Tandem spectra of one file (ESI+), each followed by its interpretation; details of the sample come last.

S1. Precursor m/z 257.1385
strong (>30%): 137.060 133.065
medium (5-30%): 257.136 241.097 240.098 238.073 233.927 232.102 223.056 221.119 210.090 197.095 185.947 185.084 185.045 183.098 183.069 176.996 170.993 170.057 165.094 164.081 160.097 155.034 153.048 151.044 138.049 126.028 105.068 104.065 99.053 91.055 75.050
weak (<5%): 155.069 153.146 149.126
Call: Peaks explained: 155.069 C8H11O3+, 155.034 C7H7O4+, 137.060 C8H9O2+, 133.065 C9H9O+, 91.055 C7H7+. Likely formula C13H20O5 ([M+H]+, ion C13H21O5+). Confidence 0.75. It comes off at 2.0 min.

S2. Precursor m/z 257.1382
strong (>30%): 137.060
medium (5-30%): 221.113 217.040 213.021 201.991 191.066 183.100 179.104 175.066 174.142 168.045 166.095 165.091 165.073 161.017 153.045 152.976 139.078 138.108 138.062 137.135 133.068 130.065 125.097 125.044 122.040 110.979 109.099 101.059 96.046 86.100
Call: Assigned ions: 165.091 C10H13O2+, 137.060 C8H9O2+, 125.097 C8H13O+, 125.044 C3H9O5+, 101.059 C5H9O2+. Ion formula probably C13H21O5+. Confidence 0.61. It comes off at 1.9 min.

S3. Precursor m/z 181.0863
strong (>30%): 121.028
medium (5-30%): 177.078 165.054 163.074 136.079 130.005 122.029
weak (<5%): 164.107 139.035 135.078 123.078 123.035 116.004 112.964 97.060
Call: Fragments: 165.054 C9H9O3+, 121.028 C7H5O2+. Likely formula C10H12O3 ([M+H]+, ion C10H13O3+). Confidence 0.90. It comes off at 2.0 min.

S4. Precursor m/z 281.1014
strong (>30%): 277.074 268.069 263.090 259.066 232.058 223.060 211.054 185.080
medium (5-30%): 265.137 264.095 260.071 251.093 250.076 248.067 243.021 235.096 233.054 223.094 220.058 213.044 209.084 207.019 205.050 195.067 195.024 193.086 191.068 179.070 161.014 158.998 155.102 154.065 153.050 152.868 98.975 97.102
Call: Neutral losses: H2O to 263.090, CH2O2 to 235.096. The ion is C14H17O6+. A better scan would help confirm this. Much of the strong signal is not assigned to this ion. It comes off at 1.9 min.

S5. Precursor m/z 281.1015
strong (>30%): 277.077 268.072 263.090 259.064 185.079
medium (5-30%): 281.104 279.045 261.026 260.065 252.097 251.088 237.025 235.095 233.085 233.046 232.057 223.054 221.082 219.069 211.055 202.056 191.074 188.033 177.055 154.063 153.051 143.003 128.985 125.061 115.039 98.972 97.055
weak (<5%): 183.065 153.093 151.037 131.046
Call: Neutral losses: H2O to 263.090. The ion is C14H17O6+. A better scan would help confirm this. Much of the strong signal is not assigned to this ion. It comes off at 1.9 min.

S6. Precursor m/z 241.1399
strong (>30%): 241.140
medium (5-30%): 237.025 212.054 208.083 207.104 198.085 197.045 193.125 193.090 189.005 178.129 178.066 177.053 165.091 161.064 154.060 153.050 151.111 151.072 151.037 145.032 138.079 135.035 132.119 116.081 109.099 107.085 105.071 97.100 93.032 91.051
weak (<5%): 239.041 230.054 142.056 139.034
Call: Ion formula probably C11H22NaO4+. A better scan would help confirm this. It comes off at 2.1 min.

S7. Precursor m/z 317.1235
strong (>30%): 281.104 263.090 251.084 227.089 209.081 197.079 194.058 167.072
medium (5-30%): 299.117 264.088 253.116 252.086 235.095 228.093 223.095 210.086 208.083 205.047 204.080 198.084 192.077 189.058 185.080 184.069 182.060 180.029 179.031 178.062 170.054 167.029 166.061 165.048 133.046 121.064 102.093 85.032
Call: Neutral losses: 3 H2O to 263.090, C5H8O4 to 185.080. The ion is C14H21O8+. A better scan would help confirm this. It comes off at 1.8 min.

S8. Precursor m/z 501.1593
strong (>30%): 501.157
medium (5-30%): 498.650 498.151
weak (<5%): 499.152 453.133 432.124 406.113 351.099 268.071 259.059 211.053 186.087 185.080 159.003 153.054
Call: Fragments: 259.059 C14H11O5+, 185.080 C9H13O4+, 153.054 C8H9O3+. Ion formula probably C20H30NaO13+. It comes off at 2.0 min.

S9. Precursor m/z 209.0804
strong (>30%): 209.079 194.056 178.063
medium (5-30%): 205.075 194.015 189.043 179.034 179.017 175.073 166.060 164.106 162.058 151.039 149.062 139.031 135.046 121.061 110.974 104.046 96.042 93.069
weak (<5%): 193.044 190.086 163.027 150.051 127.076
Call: Candidate ion formulas, none certain: C11H13O4+ (score 0.51, explains 34%). If C11H13O4+: fragments: 179.034 C9H7O4+, 93.069 C7H9+. It comes off at 1.9 min.

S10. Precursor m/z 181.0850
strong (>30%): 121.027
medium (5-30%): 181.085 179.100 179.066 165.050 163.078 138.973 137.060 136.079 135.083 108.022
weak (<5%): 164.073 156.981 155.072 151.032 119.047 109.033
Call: Likely formula C10H12O3 ([M+H]+, ion C10H13O3+). A better scan would help confirm this. Confidence 0.84. It comes off at 1.9 min.

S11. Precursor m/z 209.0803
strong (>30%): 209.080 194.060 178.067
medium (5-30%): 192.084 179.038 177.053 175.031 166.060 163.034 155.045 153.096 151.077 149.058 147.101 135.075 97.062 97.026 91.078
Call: Neutral losses: CH4O to 177.053. Ion formula probably C11H13O4+. A better scan would help confirm this. Much of the strong signal is not assigned to this ion. It comes off at 1.9 min.

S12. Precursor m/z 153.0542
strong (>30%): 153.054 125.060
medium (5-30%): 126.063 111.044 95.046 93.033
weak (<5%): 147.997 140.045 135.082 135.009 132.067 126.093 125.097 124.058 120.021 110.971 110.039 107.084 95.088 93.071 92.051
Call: Neutral losses: CO to 125.060, C2H2O to 111.044, C2H4O2 to 93.033. Likely formula C8H8O3 ([M+H]+, ion C8H9O3+). A better scan would help confirm this. Confidence 0.80. It comes off at 2.1 min.

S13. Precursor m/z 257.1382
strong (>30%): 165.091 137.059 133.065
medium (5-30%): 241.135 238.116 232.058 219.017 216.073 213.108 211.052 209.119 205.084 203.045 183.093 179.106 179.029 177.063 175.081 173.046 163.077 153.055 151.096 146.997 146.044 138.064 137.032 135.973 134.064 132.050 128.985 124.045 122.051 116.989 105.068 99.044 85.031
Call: Likely formula C13H20O5 ([M+H]+, ion C13H21O5+). Confidence 0.81. It comes off at 2.0 min.

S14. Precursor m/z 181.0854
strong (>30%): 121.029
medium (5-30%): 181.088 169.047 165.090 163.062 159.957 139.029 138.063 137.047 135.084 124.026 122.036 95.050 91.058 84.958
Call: Fragment formulas: 121.029 C7H5O2+, 95.050 C6H7O+. Likely formula C10H12O3 ([M+H]+, ion C10H13O3+). Confidence 0.90. It comes off at 1.9 min.

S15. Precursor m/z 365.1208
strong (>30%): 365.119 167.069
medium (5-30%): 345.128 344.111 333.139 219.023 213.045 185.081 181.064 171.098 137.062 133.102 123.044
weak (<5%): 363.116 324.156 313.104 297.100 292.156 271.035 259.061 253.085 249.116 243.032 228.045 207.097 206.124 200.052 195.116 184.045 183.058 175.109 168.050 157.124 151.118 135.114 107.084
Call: Fragment formulas: 185.081 C9H13O4+, 181.064 C13H9O+, 167.069 C9H11O3+, 123.044 C7H7O2+. Ion formula probably C16H22NaO8+. Confidence 0.61. It comes off at 1.9 min.

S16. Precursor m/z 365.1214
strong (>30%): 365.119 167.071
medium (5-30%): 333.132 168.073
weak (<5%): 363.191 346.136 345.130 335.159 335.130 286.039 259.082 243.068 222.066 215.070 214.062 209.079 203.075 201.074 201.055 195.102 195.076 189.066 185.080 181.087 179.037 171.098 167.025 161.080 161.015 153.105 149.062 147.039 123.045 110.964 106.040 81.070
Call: Low-mass fragments fit 167.071 C9H11O3+, 106.040 C5H4N3+, 81.070 C6H9+. It comes off at 2.0 min.
